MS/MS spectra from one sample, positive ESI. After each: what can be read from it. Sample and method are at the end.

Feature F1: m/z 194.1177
(57.0704,1)
(58.0656,17) [C3H8N+ (C8H8O2 lost)]
(89.0600,1)
(95.0494,1)
(107.0490,3) [C7H7O+ (C4H9NO lost)]
(109.1014,1)
(111.9682,1)
(129.0200,1)
(130.0167,3)
(135.0441,53) [C8H7O2+ (C3H9N lost)]
(136.0477,2)
(139.1119,5) [C9H15O+ (C2HNO lost)]
(167.0699,1)
(194.1177,100) [precursor]
ID: Ion C11H16NO2+, likely [M]+ of C11H16NO2; structure open. Observed at 256 s.
Possible structures for C11H16NO2 [M]+ (probability): (4-carboxyphenyl)methyl-trimethylazanium, C[N+](C)(C)Cc1ccc(C(=O)O)cc1 57% | (3-carboxyphenyl)methyl-trimethylazanium, C[N+](C)(C)Cc1cccc(C(=O)O)c1 6% | none of these 37%

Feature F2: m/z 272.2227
(55.0548,2)
(57.0704,15) [C4H9+]
(58.0657,1)
(67.0547,2)
(69.0703,7) [C5H9+]
(70.0734,1)
(71.0858,6) [C5H11+]
(77.0058,3)
(80.9479,2)
(81.0700,11) [C6H9+ (C9H21NO3 lost)]
(83.0857,6) [C6H11+ (C9H19NO3 lost)]
(85.1013,5) [C6H13+ (C9H17NO3 lost)]
(90.0551,100) [C3H8NO2+ (C12H22O lost)]
(91.0215,2)
(95.0856,17) [C7H11+ (C8H19NO3 lost)]
(97.1014,3)
(109.1014,12) [C8H13+ (C7H17NO3 lost)]
(110.1044,2)
(111.1169,2)
(115.0583,2)
(123.1170,8) [C9H15+ (C6H15NO3 lost)]
(137.1323,3)
(195.1379,6) [C12H19O2+ (C3H11NO lost)]
(202.1069,2)
(214.0648,2)
(226.9289,2)
(228.8058,1)
(230.1404,6)
(255.1600,2)
ID: Ion C15H30NO3+, likely [M+H]+ of C15H29NO3; structure open. Observed at 256 s.
Possible structures for C15H29NO3 [M+H]+ (probability): 2-(dodecanoylamino)propanoic acid, CCCCCCCCCCCC(=O)NC(C)C(=O)O 30% | N-Dodecanoyl-N-methylglycine, CCCCCCCCCCCC(=O)N(C)CC(=O)O 13% | none of these 57%

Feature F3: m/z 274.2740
(57.0703,6) [C4H9+]
(69.0698,2) [C5H9+]
(70.0652,2) [C4H8N+]
(80.9482,12)
(85.1015,1) [C6H13+ (C10H23NO2 lost)]
(88.0757,8) [C4H10NO+ (C12H26O lost)]
(90.8587,1)
(90.8647,1)
(104.0362,1)
(104.8990,1)
(106.0865,6) [C4H12NO2+ (C12H24 lost)]
(163.8284,1)
(188.1296,1)
(196.2098,1)
(201.1916,1)
(210.8556,2)
(243.7654,1)
(256.2637,2) [C16H34NO+ (H2O lost)]
(274.2740,100) [precursor]
ID: Composition C16H36NO2+; not identified further. Observed at 258 s.

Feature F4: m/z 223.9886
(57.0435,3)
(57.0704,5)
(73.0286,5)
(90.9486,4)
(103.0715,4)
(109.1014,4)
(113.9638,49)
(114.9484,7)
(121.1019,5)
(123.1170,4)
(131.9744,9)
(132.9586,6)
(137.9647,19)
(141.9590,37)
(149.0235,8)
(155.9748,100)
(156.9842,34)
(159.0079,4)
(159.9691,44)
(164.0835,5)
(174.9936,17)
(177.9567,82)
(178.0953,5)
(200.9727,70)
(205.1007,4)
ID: Likely inorganic or metal-containing ion. Observed at 258 s.

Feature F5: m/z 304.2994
(58.0656,15) [C3H8N+]
(91.0543,51) [C7H7+]
(92.0576,1)
(212.2375,26) [C14H30N+ (C7H8 lost)]
(213.2413,2)
(304.2995,100) [precursor]
ID: [M]+ of C21H38N; probably Benzododecinium, CCCCCCCCCCCC[N+](C)(C)Cc1ccccc1 or a near isomer. Observed at 259 s.
Possible structures for C21H38N [M]+ (probability): Benzododecinium, CCCCCCCCCCCC[N+](C)(C)Cc1ccccc1 70% | none of these 30%

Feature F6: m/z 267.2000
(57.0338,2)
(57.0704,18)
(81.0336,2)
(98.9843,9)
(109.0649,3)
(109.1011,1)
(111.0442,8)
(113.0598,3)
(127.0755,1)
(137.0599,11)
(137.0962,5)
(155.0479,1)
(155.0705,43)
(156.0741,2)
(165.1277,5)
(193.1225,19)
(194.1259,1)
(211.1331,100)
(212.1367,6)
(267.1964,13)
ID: Not annotated. Observed at 261 s.

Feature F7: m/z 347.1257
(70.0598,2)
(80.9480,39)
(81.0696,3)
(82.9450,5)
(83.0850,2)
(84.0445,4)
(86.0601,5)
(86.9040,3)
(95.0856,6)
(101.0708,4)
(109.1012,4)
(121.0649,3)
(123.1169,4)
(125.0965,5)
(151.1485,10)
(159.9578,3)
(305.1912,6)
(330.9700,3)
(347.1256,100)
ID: Composition C20H20NaO4+; not identified further. This ion alone may not settle the call. Observed at 261 s.

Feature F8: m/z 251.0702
(57.0703,2)
(71.0859,2)
(74.9310,2)
(79.0546,2)
(80.9481,36)
(81.0700,5)
(82.9453,13)
(93.0698,2)
(105.0334,3)
(105.0698,2)
(109.1014,2)
(123.1166,2)
(133.0650,87)
(134.0687,2)
(145.0284,3)
(152.0618,5)
(165.0699,2)
(166.0771,2)
(167.0857,88) [C13H11+ (C3O3 lost)]
(168.0890,3)
(177.0695,9) [C14H9+ (C2H2O3 lost)]
(178.0777,14) [C14H10+•]
(179.0858,15) [C14H11+ (C2O3 lost)]
(181.0650,3)
(192.0769,2)
(194.0724,2)
(195.0805,69) [C14H11O+ (C2O2 lost)]
(196.0856,2)
(205.0630,10)
(209.1536,12)
(210.1562,1)
(222.8863,2)
(223.0757,100) [C15H11O2+ (CO lost)]
(224.0795,7)
(233.0598,16) [C16H9O2+ (H2O lost)]
(251.0699,14) [precursor]
ID: Ion C16H11O3+, likely [M+H]+ of C16H10O3; structure open. Observed at 261 s.
Possible structures for C16H10O3 [M+H]+ (probability): O=Cc1ccccc1-c1cc2ccccc2oc1=O (in silico) 14% | 2,3-Diphenylmaleic anhydride, O=C1OC(=O)C(c2ccccc2)=C1c1ccccc1 7% | 2-oxo-3-phenylchromene-4-carbaldehyde, O=Cc1c(-c2ccccc2)c(=O)oc2ccccc12 6% | 1-oxo-4-phenylisochromene-3-carbaldehyde, O=Cc1oc(=O)c2ccccc2c1-c1ccccc1 4% | 2-(2-oxochromen-4-yl)benzaldehyde, O=Cc1ccccc1-c1cc(=O)oc2ccccc12 4% | none of these 65%

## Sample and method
Source given for the study: environmental samples
Acquired on: Q Exactive
Preparation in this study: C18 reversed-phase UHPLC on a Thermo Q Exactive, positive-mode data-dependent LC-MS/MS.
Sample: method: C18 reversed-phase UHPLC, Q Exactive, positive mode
Dataset: EMP 500 Metabolomics
Accession: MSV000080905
